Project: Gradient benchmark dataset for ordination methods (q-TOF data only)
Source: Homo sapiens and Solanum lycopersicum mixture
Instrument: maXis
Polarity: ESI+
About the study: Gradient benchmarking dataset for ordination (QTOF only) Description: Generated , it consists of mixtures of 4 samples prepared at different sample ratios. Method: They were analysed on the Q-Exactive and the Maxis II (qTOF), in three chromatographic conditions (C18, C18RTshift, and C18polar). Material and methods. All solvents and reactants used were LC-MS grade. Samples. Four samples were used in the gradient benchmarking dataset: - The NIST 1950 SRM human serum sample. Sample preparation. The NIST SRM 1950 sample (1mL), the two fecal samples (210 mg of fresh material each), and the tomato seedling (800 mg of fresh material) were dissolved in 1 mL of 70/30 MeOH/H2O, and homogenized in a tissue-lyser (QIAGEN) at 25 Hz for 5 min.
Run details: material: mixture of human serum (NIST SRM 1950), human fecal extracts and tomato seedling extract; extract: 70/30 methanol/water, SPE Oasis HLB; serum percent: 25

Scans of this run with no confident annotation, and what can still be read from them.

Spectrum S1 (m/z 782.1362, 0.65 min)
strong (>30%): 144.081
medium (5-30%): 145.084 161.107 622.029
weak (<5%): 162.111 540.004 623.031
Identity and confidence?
Small ions: 161.107 C10H13N2+, 144.081 C10H10N+. No confident formula. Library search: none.

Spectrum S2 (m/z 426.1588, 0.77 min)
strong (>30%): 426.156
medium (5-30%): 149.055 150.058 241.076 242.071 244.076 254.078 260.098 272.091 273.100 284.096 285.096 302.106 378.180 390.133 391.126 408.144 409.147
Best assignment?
Best ion formula, uncertain: C23H24NO7+. This scan alone may not settle the call.

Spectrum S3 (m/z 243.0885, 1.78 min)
strong (>30%): 170.071 [C10H8N3+] 172.087 [C10H10N3+] 198.067 [C11H8N3O+] 216.078
medium (5-30%): 116.048 130.063 145.075 [C9H9N2+] 155.051 157.063 [C9H7N3+•] 172.049 173.090 190.107 199.039 199.065 200.079 217.084 243.088 [C12H11N4O2+ precursor]
weak (<5%): 174.100
Best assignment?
[M+H]+ of C12H10N4O2, probably lumichrome, Cc1cc2nc3[nH]c(=O)[nH]c(=O)c3nc2cc1C. Likely class: Pteridines and derivatives. This scan alone may not settle the call.
Ranked candidates for C12H10N4O2 [M+H]+: lumichrome, Cc1cc2nc3[nH]c(=O)[nH]c(=O)c3nc2cc1C 0.83; other 0.17

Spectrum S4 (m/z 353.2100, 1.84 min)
strong (>30%): 196.097 [C10H14NO3+]
medium (5-30%): 81.070 [C6H9+] 136.077 178.082 197.099 247.932
weak (<5%): 140.069 173.994 174.068 214.894 252.154 269.097 272.140 287.160 [C13H23N2O5+] 291.087 301.818 314.951 344.152
Which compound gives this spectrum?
Best ion formula, uncertain: C18H29N2O5+.

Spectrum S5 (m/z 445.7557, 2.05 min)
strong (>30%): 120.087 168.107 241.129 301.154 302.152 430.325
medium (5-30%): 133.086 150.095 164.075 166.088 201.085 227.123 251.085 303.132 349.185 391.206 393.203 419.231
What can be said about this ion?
Small ions: 133.086 C6H13O3+. Often a marker: 133.086 (polyethylene glycol unit); isomers are possible. No confident formula. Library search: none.

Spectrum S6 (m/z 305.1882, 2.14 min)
strong (>30%): 180.101 [C10H14NO2+]
medium (5-30%): 108.081 [C7H10N+] 120.083 124.076 [C7H10NO+] 125.075 138.094 139.094 166.085 181.106 217.171 [C14H21N2+] 245.165 [C15H21N2O+] 246.168
weak (<5%): 106.062 121.088 149.099 159.093 162.085 203.940
What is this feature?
C17H25N2O3+; most likely C17H24N2O3 as [M+H]+. No structure assigned.

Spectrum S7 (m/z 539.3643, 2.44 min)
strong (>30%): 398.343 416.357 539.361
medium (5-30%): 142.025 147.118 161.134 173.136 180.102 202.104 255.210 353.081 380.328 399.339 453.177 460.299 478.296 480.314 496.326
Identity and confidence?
Best ion formula, uncertain: C29H52N2O5P+. This scan alone may not settle the call.

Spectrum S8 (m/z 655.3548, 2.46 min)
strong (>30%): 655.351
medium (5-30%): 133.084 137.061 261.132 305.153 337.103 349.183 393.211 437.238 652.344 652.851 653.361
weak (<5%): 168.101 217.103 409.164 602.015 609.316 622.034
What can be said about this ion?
Best ion formula, uncertain: C28H56NaO15+. This scan alone may not settle the call.
